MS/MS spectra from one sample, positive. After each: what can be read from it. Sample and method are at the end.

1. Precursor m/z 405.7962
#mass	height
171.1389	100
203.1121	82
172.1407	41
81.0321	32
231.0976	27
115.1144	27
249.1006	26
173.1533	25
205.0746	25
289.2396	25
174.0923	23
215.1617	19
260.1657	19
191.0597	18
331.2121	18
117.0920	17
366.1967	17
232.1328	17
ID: Fragments with one fitting formula: 171.1389 C10H19O2+, 117.0920 C6H13O2+. Observed at 459 s.

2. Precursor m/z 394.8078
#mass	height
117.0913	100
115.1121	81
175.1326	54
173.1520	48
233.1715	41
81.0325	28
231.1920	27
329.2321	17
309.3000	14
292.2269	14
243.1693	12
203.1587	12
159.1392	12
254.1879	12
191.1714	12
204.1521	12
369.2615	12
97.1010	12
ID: Fragments with one fitting formula: 159.1392 C9H19O2+, 97.1010 C7H13+. Observed at 463 s.

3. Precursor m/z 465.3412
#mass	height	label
117.0913	100	C6H13O2+
175.1326	60	C9H19O3+
157.1217	49	C9H17O2+
233.1759	41	C12H25O4+
99.0808	31	C6H11O+
115.0748	23	C6H11O2+
291.2100	20
407.3005	19	C21H43O7+ loss of C3H6O
146.0904	15
118.0951	15
216.9349	14
146.1168	14
81.0704	13	C6H9+
158.1239	13
176.1306	13
177.1162	13
215.1655	12	C12H23O3+
107.9674	12
ID: Ion C24H49O8+, likely [M+H]+ of C24H48O8; structure open. Observed at 466 s.
Candidates, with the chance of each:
  0.16 PPG (8), CC(O)COC(C)COC(C)COC(C)COC(C)COC(C)COC(C)COC(C)CO as [M+H-H2O]+
  0.04 1,5,9,13,17,21,25,29-octaoxacyclodotriacontane, C1COCCCOCCCOCCCOCCCOCCCOCCCOCCCOC1 as [M+H]+
  0.80 something else

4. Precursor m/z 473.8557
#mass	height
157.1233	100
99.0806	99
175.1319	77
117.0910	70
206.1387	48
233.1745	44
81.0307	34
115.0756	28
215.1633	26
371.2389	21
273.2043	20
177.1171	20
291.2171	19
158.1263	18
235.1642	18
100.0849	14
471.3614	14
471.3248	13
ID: Fragments with one fitting formula: 157.1233 C9H17O2+. Observed at 469 s.

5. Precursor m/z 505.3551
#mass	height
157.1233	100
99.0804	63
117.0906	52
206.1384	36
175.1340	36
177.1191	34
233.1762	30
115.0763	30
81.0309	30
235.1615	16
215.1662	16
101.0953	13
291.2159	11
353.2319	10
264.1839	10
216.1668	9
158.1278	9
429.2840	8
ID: Fragments with one fitting formula: 157.1233 C9H17O2+, 115.0763 C6H11O2+. Observed at 481 s.

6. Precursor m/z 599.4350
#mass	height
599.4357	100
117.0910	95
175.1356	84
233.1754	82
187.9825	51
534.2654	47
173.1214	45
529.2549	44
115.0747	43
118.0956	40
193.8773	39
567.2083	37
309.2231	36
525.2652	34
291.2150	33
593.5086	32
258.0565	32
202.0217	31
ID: [M+H]+ of C30H62O11; a weak lead is PPG (10), CC(O)COC(C)COC(C)COC(C)COC(C)COC(C)COC(C)COC(C)COC(C)COC(C)CO or something close to it. Much of the strong signal is not assigned to this ion. Observed at 488 s.

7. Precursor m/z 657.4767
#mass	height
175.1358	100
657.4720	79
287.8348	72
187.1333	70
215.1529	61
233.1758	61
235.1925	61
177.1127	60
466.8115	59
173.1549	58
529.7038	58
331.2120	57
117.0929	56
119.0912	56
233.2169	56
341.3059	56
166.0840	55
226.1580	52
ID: Tentative composition C33H69O12+. A better scan would help confirm this. Much of the strong signal is not assigned to this ion. Observed at 490 s.

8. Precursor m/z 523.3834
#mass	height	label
117.0913	100	C6H13O2+
99.0807	96	C6H11O+
175.1331	89	C9H19O3+
233.1744	61	C12H25O4+
157.1228	57	C9H17O2+
115.0768	41
291.2153	39	C15H31O5+
101.0958	23	C6H13O+
108.0894	20
176.1336	17
292.2206	17
349.2570	17	C18H37O6+ loss of C9H18O3
137.1024	16
394.1067	16
177.1216	15
118.0930	15
159.1394	15
81.0722	15
ID: Ion C27H55O9+, likely [M+H]+ of C27H54O9; structure open. Likely class: Organooxygen compounds. Observed at 493 s.

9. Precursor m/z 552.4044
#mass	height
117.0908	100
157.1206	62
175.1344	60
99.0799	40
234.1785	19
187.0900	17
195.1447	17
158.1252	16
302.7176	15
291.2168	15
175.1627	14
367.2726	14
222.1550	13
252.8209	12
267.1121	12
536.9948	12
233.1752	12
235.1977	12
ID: Not annotated. Observed at 505 s.

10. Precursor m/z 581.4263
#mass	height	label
117.0913	100	C6H13O2+
175.1325	68	C9H19O3+
99.0809	45	C6H11O+
233.1736	42	C12H25O4+
157.1223	41	C9H17O2+
123.0440	32	C7H7O2+
291.2173	25	C15H31O5+
101.0982	23
169.1936	22	C12H25+
135.1033	20
158.1268	19
173.1178	15	C9H17O3+
320.2335	14
349.2511	14
166.1326	13
118.0953	12
524.6599	12
108.0853	12
ID: Tentative composition C30H61O10+. Observed at 518 s.
Candidates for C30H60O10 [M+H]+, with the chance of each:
  0.10 CCC(C)(C)C(=O)OCC(C)OCC(C)OCC(C)OCC(C)OCC(C)OCC(C)OCC(C)OCC(C)O
  0.90 something else

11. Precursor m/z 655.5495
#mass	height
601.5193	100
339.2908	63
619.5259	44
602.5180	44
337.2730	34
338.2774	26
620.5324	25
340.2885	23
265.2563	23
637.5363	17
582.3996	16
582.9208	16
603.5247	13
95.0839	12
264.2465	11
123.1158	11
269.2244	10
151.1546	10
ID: Neutral losses: H2O to 637.5363, 2 H2O to 619.5259, 3 H2O to 601.5193. Observed at 537 s.

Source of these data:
Source given for the study: Homo sapiens
Mass spectrometer: maXis
Material: personal beauty product
Method: UPLC-Q-TOF maXis positive mode
Data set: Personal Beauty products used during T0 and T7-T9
